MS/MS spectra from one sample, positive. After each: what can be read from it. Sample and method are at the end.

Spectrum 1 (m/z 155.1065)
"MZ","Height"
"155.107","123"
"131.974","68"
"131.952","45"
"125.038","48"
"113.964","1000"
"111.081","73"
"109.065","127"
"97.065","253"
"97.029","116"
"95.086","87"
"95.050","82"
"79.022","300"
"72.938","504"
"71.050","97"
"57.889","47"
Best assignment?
Tentative composition C9H15O2+. Much of the strong signal is not assigned to this ion. It comes off at 0.6 min.

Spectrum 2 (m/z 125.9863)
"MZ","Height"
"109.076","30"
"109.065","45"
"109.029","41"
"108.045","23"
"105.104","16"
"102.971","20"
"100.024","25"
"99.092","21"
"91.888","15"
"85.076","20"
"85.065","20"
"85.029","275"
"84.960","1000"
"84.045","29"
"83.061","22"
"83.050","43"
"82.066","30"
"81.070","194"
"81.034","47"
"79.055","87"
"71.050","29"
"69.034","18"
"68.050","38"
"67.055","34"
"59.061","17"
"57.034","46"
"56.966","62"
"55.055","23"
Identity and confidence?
No annotation. It comes off at 0.6 min.

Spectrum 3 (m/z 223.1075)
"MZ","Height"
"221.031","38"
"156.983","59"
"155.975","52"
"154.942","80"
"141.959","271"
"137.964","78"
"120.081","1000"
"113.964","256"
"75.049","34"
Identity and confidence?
Ion C11H15N2O3+, likely [M+H]+ of C11H14N2O3; structure open. Confidence 0.71. It comes off at 0.6 min.
Assigned peaks: 120.081 C8H10N+ loss of C3H5NO3

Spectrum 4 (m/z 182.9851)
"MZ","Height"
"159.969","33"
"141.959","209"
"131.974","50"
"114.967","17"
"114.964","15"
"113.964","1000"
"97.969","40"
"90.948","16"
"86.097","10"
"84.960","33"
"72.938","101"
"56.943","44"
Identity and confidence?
Reads as inorganic or metal-containing ion. Confidence 0.80. It comes off at 0.6 min.

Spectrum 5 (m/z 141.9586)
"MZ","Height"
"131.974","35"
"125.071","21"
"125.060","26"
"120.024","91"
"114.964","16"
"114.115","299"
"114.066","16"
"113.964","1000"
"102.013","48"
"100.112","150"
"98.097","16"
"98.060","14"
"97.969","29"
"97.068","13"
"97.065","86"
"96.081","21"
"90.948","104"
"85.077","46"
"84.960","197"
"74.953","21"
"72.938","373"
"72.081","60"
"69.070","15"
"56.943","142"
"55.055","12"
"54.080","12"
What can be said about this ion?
Reads as inorganic or metal-containing ion. Confidence 0.80. It comes off at 0.7 min.

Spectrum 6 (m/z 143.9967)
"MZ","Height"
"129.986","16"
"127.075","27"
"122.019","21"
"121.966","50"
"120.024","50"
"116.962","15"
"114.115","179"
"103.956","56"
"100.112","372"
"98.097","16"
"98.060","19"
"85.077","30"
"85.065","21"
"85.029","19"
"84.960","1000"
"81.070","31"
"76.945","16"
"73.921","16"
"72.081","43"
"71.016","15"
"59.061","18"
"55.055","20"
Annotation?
Reads as inorganic or metal-containing ion. A better scan would help confirm this. Confidence 0.78. It comes off at 0.7 min.

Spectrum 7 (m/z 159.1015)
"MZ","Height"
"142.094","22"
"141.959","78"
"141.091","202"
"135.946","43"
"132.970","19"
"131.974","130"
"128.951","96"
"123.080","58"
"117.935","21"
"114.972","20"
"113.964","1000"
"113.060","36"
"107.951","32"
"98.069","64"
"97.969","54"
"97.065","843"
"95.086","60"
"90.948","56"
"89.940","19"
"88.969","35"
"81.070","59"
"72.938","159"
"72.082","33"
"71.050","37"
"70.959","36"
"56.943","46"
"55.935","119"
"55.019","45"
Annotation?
Ion C8H15O3+, likely [M+H]+ of C8H14O3; structure open. Much of the strong signal is not assigned to this ion. It comes off at 0.7 min.

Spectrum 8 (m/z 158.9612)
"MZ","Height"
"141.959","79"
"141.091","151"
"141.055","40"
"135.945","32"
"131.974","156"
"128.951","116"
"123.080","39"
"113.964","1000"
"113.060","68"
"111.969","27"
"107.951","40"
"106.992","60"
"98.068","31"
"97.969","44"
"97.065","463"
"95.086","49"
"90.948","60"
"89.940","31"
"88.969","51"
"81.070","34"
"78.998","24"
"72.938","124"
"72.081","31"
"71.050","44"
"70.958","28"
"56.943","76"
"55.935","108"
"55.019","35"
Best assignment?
Reads as inorganic or metal-containing ion. Confidence 0.80. It comes off at 0.7 min.

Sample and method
Sample origin: Homo sapiens
Instrument: Q Exactive
Study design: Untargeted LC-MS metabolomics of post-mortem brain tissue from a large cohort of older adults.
Material: brain tissue
Dataset: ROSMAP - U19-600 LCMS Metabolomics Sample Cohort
